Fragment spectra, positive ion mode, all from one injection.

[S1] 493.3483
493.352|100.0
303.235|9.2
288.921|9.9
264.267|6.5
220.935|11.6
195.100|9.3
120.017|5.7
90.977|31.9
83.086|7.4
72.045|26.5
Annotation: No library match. No confident formula. Low-mass fragments fit 83.086 C6H11+, 72.045 C3H6NO+. Retention time: 7.5 min.

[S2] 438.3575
403.320|86.8 = C26H43O3+
385.310|85.3 = C26H41O2+
301.289|34.4 = C22H37+
299.273|25.1
239.149|24.0
191.107|20.1 = C12H15O2+
149.133|24.4 = C11H17+
143.070|24.1 = C7H11O3+
135.117|27.4 = C10H15+
133.101|20.1 = C10H13+
133.086|57.8
123.117|25.0 = C9H15+
121.101|22.8 = C9H13+
109.101|32.9 = C8H13+
107.086|30.4 = C8H11+
95.086|62.3 = C7H11+
89.060|100.0
85.101|21.8 = C6H13+
81.070|33.9 = C6H9+
71.086|46.7 = C5H11+
69.070|21.4 = C5H9+
57.070|27.3 = C4H9+
Annotation: Ion formula probably C26H48NO4+. Confidence 0.79. Retention time: 7.6 min.
Possible structures for C26H44O4 [M+NH4]+ (probability): CC(CCCC(C)(C)O)C1CCC2C(=CC=C3CC(O)C(O)C(O)C3)CCCC21C, p=0.22; Obeticholic acid, CCC1C(O)C2C3CCC(C(C)CCC(=O)O)C3(C)CCC2C2(C)CCC(O)CC12, p=0.06; COC(=O)CCC(C)C1CCC2C3C(CCC12C)C1(C)CCC(O)CC1CC3(C)O, p=0.05; none of these, p=0.67

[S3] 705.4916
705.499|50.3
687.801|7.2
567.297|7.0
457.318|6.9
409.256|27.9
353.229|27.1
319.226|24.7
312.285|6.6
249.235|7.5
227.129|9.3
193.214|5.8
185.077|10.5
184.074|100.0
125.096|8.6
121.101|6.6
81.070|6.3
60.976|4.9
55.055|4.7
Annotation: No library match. No confident formula. Low-mass fragments fit 121.101 C9H13+, 81.070 C6H9+. Retention time: 7.6 min.

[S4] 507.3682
507.371|27.9 = C30H51O6+ (precursor)
403.994|8.5
245.227|6.2 = C18H29+
227.128|7.5 = C12H19O4+
189.113|35.3 = C9H17O4+
161.192|6.5
133.101|7.6 = C10H13+
125.096|49.0 = C8H13O+
119.049|11.8 = C8H7O+
109.101|24.3 = C8H13+
107.086|10.5 = C8H11+
106.073|23.7
105.070|100.0 = C8H9+
97.101|63.7 = C7H13+
95.086|25.9 = C7H11+
93.070|23.4 = C7H9+
83.086|30.4 = C6H11+
81.070|51.0 = C6H9+
79.055|7.8 = C6H7+
69.034|6.0 = C4H5O+
67.055|43.8 = C5H7+
55.055|12.5 = C4H7+
Annotation: Ion formula probably C30H51O6+. Retention time: 7.6 min.

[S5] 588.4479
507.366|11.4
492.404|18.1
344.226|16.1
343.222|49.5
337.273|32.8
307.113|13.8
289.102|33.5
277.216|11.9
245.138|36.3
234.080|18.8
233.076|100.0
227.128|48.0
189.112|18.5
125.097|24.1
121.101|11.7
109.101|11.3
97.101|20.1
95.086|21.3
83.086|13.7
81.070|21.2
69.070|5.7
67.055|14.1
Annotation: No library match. No confident formula. Low-mass fragments fit 125.097 C8H13O+, 121.101 C9H13+, 109.101 C8H13+, 97.101 C7H13+, 95.086 C7H11+, 83.086 C6H11+, 81.070 C6H9+, 69.070 C5H9+, 67.055 C5H7+. Retention time: 7.6 min.

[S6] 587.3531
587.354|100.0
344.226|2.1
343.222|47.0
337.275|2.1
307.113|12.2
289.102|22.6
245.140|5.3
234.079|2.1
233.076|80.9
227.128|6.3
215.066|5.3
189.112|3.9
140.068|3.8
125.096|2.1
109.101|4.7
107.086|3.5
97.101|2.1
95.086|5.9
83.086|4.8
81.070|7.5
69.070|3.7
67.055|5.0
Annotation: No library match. No confident formula. Low-mass fragments fit 109.101 C8H13+, 95.086 C7H11+, 83.086 C6H11+, 81.070 C6H9+, 67.055 C5H7+. Retention time: 7.6 min.

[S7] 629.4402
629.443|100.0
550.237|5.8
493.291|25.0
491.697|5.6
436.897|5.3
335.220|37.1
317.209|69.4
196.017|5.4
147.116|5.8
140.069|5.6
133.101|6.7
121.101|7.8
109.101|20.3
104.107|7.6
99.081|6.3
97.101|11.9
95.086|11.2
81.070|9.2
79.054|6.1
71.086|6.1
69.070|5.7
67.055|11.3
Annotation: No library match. No confident formula. Low-mass fragments fit 133.101 C10H13+, 121.101 C9H13+, 109.101 C8H13+, 104.107 C5H14NO+, 99.081 C6H11O+, 97.101 C7H13+, 95.086 C7H11+, 81.070 C6H9+, 79.054 C6H7+, 71.086 C5H11+, 69.070 C5H9+, 67.055 C5H7+. Retention time: 7.6 min.

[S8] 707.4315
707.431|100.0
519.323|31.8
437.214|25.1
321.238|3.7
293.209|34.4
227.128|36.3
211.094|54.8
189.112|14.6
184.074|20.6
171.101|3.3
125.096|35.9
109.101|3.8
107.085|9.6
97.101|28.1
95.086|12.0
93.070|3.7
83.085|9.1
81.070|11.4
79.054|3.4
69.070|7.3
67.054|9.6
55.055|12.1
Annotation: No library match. No confident formula. Low-mass fragments fit 109.101 C8H13+, 107.085 C8H11+, 97.101 C7H13+, 95.086 C7H11+, 93.070 C7H9+, 83.085 C6H11+, 81.070 C6H9+, 79.054 C6H7+, 69.070 C5H9+, 67.054 C5H7+, 55.055 C4H7+. Retention time: 7.7 min.
